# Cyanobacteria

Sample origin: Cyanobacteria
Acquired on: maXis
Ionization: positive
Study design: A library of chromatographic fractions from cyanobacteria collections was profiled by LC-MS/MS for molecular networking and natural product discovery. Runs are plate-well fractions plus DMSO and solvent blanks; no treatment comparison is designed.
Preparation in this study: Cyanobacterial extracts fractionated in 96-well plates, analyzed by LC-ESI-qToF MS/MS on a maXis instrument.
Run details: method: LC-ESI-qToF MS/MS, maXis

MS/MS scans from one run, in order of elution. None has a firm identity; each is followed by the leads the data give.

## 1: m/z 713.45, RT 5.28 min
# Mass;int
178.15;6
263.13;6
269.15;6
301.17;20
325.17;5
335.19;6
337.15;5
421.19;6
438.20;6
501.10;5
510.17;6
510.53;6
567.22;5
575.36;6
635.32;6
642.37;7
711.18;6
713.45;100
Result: Ion formula probably C36H66NaO12+. This ion alone may not settle the call.

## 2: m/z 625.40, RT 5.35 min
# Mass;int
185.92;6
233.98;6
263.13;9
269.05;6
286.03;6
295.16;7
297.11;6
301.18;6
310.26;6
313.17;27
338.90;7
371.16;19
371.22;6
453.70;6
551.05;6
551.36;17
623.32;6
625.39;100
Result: Ion formula probably C32H58NaO10+. This ion alone may not settle the call.

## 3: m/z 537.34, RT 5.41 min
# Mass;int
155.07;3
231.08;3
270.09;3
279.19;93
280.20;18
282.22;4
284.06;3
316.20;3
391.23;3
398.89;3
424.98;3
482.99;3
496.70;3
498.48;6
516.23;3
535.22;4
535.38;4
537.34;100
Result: Ion formula probably C28H50NaO8+. A better scan would help confirm this. Confidence 0.63.
Possible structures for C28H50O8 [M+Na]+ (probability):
  CC(C)(C)CC(C)(C)c1ccc(OCCOCCOCCOCCOCCOCCOCCO)cc1 (0.21)
  not listed (0.79)

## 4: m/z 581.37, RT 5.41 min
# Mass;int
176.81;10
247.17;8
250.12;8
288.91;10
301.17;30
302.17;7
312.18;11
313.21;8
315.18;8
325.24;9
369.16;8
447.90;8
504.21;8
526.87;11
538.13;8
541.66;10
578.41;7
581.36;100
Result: Composition C30H54NaO9+; not identified further. This ion alone may not settle the call.

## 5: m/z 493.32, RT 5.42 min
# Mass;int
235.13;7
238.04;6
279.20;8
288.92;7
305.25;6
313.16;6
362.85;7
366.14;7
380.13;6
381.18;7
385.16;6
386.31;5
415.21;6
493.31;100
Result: Ion formula probably C26H46NaO7+. This ion alone may not settle the call.

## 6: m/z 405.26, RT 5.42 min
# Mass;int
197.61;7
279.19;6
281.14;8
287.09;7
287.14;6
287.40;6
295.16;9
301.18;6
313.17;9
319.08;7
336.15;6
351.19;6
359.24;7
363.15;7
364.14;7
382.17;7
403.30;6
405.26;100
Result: Ion formula probably C22H38NaO5+. This ion alone may not settle the call.

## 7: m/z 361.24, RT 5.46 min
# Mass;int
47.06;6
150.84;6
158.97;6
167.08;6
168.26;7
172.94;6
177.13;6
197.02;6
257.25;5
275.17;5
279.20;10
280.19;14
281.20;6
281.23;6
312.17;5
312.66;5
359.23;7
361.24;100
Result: Ion formula probably C22H33O4+. A better scan would help confirm this.

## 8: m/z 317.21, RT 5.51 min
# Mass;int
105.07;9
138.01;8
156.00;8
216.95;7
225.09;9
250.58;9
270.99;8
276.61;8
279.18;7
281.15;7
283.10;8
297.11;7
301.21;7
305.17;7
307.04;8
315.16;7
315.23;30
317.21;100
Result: Composition C20H29O3+; not identified further. A better scan would help confirm this.

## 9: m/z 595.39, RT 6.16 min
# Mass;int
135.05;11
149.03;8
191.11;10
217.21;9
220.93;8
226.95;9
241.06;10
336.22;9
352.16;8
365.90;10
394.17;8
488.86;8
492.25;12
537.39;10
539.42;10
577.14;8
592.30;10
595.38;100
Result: Ion formula probably C31H56NaO9+. This ion alone may not settle the call.

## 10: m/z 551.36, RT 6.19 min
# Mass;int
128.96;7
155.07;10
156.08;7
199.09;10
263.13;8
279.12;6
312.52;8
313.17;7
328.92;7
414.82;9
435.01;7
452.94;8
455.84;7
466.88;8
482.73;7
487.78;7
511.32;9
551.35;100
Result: Ion formula probably C29H52NaO8+. This ion alone may not settle the call.

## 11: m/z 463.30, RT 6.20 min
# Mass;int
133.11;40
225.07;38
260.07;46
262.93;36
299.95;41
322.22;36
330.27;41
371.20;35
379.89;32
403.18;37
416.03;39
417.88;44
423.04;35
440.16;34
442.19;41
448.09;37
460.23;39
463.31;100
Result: Ion formula probably C25H44NaO6+. This ion alone may not settle the call.

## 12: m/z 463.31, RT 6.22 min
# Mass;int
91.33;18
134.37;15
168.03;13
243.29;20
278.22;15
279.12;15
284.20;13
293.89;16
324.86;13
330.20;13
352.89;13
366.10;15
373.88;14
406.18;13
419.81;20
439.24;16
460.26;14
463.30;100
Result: Ion formula probably C25H44NaO6+. This ion alone may not settle the call.

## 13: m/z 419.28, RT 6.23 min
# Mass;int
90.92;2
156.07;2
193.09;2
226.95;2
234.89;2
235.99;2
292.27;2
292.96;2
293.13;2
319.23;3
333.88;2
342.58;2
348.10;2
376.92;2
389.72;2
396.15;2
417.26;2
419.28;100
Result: Ion formula probably C23H40NaO5+. This ion alone may not settle the call.

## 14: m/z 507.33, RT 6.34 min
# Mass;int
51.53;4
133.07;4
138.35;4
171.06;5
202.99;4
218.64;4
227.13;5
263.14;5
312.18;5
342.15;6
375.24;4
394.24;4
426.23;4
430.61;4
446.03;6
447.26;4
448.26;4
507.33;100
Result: Ion formula probably C29H47O7+. A better scan would help confirm this.

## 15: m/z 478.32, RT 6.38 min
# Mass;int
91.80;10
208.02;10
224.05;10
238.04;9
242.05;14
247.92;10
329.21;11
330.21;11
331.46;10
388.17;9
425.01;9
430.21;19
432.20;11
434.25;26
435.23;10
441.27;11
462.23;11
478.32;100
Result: Ion formula probably C33H40N3+. A better scan would help confirm this.

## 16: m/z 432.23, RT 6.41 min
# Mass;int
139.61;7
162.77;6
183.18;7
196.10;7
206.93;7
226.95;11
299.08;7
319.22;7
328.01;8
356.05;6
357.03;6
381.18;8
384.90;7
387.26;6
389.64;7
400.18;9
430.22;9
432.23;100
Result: Ion formula probably C23H36ClNNaO3+. This ion alone may not settle the call.

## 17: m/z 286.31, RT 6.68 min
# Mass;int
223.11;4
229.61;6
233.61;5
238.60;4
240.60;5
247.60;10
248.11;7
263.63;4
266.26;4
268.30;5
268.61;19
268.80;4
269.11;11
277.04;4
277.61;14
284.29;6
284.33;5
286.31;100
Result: Ion formula probably C18H40NO+. A better scan would help confirm this.

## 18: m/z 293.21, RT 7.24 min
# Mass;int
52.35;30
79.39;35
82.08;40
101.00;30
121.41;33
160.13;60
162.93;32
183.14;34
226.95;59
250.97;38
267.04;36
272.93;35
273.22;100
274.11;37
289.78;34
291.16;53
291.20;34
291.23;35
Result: Ion formula probably C18H29O3+. This ion alone may not settle the call.

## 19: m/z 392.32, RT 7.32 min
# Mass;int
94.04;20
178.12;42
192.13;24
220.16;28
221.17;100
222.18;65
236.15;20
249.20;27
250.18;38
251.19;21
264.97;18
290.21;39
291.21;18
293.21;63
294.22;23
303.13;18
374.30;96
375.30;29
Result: Ion formula probably C24H42NO3+. A better scan would help confirm this.

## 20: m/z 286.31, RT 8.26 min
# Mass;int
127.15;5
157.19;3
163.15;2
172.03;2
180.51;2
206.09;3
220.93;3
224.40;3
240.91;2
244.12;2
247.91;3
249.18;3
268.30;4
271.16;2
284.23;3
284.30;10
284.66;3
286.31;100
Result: Ion formula probably C18H40NO+. A better scan would help confirm this.

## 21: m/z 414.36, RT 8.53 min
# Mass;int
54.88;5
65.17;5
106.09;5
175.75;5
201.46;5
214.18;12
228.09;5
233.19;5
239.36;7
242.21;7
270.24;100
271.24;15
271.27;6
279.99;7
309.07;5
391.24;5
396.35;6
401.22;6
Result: Ion formula probably C24H48NO4+. A better scan would help confirm this. Confidence 0.79.
Possible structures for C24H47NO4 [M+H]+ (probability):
  Fusariumin B, CCCCCCCCCCCC(OC(=O)CCCCCCC)C(C)NCC(=O)O (0.15)
  not listed (0.85)

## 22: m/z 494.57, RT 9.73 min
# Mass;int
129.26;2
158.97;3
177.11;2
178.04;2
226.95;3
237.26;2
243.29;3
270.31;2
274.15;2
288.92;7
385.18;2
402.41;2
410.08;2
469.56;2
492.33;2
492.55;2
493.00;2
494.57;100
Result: Ion formula probably C34H72N+. A better scan would help confirm this.

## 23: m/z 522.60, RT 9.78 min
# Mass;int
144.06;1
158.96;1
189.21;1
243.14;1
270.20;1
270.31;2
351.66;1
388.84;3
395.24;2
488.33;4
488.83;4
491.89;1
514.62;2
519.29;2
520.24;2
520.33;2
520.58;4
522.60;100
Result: Ion formula probably C36H76N+. A better scan would help confirm this.

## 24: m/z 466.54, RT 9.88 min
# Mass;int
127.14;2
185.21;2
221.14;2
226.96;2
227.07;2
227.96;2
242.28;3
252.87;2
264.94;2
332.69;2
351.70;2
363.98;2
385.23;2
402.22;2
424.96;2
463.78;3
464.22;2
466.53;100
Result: Ion formula probably C32H68N+. A better scan would help confirm this.

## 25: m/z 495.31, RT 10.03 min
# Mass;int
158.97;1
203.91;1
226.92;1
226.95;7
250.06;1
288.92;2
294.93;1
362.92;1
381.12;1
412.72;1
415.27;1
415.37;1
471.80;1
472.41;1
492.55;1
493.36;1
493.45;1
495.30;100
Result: Ion formula probably C29H45NaO3P+. This ion alone may not settle the call.
